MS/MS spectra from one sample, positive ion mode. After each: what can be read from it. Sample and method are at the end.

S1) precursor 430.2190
over 33%: m/z 119.0861 [C9H11+] / 279.1237 [C15H19O5+ (C9H13NO lost)]
8 to 33%: m/z 413.1912 / 385.2021 [C23H29O5+ (CH3NO lost)] / 395.1813 [C24H27O5+ (H2O + NH3 lost)] / 430.2184 [C24H32NO6+ (precursor)] / 216.1228 [C10H18NO4+] / 135.0797 [C9H11O+] / 342.0106 / 261.1147 [C15H17O4+ (C9H15NO2 lost)]
Tentative composition C24H32NO6+. Confidence 0.51. RT 21.0 min.

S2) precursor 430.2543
over 33%: m/z 385.2004 [C16H34O8P+ (C2H7N lost)] / 119.0854 [C9H11+] / 251.1267
8 to 33%: m/z 279.1179 / 135.0753 / 216.1224 [C10H18NO4+] / 413.2525 / 342.0159 / 430.2507 / 117.0550 [C5H9O3+]
Tentative composition C18H41NO8P+. Another ion of the same compound would help confirm this. Confidence 0.84. RT 21.0 min.

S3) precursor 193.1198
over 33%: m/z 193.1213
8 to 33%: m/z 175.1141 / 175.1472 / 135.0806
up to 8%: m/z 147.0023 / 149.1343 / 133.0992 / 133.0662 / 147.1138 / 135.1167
Composition C12H17O2+; not identified further. This scan alone may not settle the call. RT 20.8 min.

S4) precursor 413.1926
over 33%: m/z 133.0650 [C9H9O+] / 119.0853 [C9H11+] / 279.1190 [C22H15+ (C2H14O6 lost)] / 413.1931 [C24H29O6+ (precursor)]
8 to 33%: m/z 115.0742 [C6H11O2+] / 135.0802 [C9H11O+] / 105.0318 [C7H5O+] / 151.0710 / 261.1034 / 261.1165
C24H29O6+; most likely C24H28O6 as [M+H]+. No structure assigned. This scan alone may not settle the call. Confidence 0.81. RT 21.0 min.

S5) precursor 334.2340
over 33%: m/z 271.2051 [C19H27O+ (CH5NO2 lost)] / 253.1944 [C19H25+ (CH7NO3 lost)]
8 to 33%: m/z 136.0508 / 173.0578 [C11H9O2+ (C9H23NO lost)] / 299.2017 [C20H27O2+ (H2O + NH3 lost)]
up to 8%: m/z 317.2157 / 105.0351 [C7H5O+] / 240.1638 / 197.1244 / 185.0670
C20H32NO3+; most likely C20H28O3 as [M+NH4]+. No structure assigned. Confidence 0.83. RT 20.8 min.

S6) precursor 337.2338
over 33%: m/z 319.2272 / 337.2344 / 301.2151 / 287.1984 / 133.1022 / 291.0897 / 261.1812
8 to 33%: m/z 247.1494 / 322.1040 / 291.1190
Tentative composition C20H33O4+. This scan alone may not settle the call. RT 21.1 min.

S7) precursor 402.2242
over 33%: m/z 119.0856 [C9H11+] / 251.1274 [C14H19O4+ (C9H13NO lost)] / 385.1957
8 to 33%: m/z 135.0831 / 117.0563 [C5H9O3+]
up to 8%: m/z 356.1742 / 356.2274 / 133.0647 / 265.0999 / 328.2280
C23H32NO5+; most likely C23H28O5 as [M+NH4]+. No structure assigned. Confidence 0.87. RT 20.9 min.

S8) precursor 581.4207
over 33%: m/z 157.1225 [C9H17O2+] / 99.0797 [C6H11O+] / 57.0358
8 to 33%: m/z 59.0515 / 175.1280 / 115.0719 / 101.0992
up to 8%: m/z 81.0734 / 133.0831
Tentative composition C30H61O10+. Likely class: Organooxygen compounds. This scan alone may not settle the call. Confidence 0.89. RT 20.8 min.
Structure candidates, most likely first: 8% C=CCOCC(C)OCC(C)OCC(C)OCC(C)OCC(C)OCC(C)OCC(C)OCC(C)OCC(C)O as [M+H]+ (in silico); 7% PPG (10), CC(O)COC(C)COC(C)COC(C)COC(C)COC(C)COC(C)COC(C)COC(C)COC(C)CO as [M+H-H2O]+; 4% C=CCOC(C)COC(C)COC(C)COC(C)COC(C)COC(C)COC(C)COC(C)COC(C)CO as [M+H]+ (in silico); 4% C=CCOCC(C)OCC(C)OCC(C)OCC(C)O as [2M+H]+; 77% none of these

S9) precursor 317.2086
over 33%: m/z 253.1930 [C19H25+ (CH2O2 + H2O lost)] / 271.2038 [C19H27O+ (CH2O2 lost)]
8 to 33%: m/z 299.1982 [C20H27O2+ (H2O lost)]
up to 8%: m/z 241.1926 [C18H25+ (C2H4O3 lost)] / 171.1142 / 271.2571 / 281.2040 / 299.2198 / 243.2110 / 273.1756
Tentative composition C20H29O3+. Confidence 0.80. RT 20.9 min.

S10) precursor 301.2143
over 33%: m/z 301.2172 [C20H29O2+ (precursor)]
8 to 33%: m/z 255.2113 [C19H27+ (CH2O2 lost)] / 285.0489 / 199.1496 [C15H19+ (C5H10O2 lost)]
up to 8%: m/z 179.1037 / 283.2067 [C20H27O+ (H2O lost)] / 273.1779 / 133.0981 / 217.1206 [C14H17O2+ (C6H12 lost)] / 227.1565
C20H29O2+; most likely C20H28O2 as [M+H]+. No structure assigned. Confidence 0.72. RT 20.9 min.
Structure candidates for C20H30O3 [M+H-H2O]+, most likely first: 14% (Ent-7alpha)-7-Hydroxy-8(14),15-pimaradien-19-oic acid, C=CC1(C)C=C2C(O)CC3C(C)(C(=O)O)CCCC3(C)C2CC1; 86% none of these

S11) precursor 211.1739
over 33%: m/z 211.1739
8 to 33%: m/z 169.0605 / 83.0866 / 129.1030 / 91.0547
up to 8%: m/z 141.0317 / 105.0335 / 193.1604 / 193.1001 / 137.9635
Formula: undetermined. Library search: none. RT 21.1 min.

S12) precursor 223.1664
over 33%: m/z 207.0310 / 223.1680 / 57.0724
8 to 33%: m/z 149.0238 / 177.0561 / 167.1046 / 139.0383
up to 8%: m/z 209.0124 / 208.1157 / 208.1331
Likely siloxane background ion. Confidence 0.95. RT 21.1 min.

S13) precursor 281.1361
over 33%: m/z 133.0652 [C9H9O+ (C6H12O4 lost)]
8 to 33%: m/z 265.0259
up to 8%: m/z 263.2321 / 150.0285 / 207.1105 / 263.1652 / 223.0586 [C11H11O5+ (C4H10 lost)] / 151.0787 / 151.0255 / 263.1342
C15H21O5+; most likely C15H20O5 as [M+H]+. No structure assigned. This scan alone may not settle the call. Confidence 0.71. RT 20.9 min.

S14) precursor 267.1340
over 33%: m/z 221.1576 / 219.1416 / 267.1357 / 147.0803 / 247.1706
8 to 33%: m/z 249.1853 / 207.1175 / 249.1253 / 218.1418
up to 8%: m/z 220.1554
Tentative composition C13H19N2O4+. This spectrum alone may not be enough to confirm it. Some main peaks are unassigned, so the spectrum may be mixed. RT 21.1 min.

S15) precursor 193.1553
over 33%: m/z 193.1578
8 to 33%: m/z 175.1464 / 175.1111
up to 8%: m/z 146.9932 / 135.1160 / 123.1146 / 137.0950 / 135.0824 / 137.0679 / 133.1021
Mass differences fit H2O to 175.1464. Formula: undetermined. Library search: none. RT 20.8 min.

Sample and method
Organism or sample type: Aspergillus sydowii
Acquired on: TripleTOF 5600
Preparation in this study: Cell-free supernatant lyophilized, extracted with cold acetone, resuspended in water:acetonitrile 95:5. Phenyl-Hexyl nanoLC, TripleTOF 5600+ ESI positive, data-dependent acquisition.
Treatment: 1 M NaCl (optimal)
Method: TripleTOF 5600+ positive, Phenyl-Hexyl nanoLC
Time: 4 days
Material: culture supernatant
Strain: EXF-12860
Data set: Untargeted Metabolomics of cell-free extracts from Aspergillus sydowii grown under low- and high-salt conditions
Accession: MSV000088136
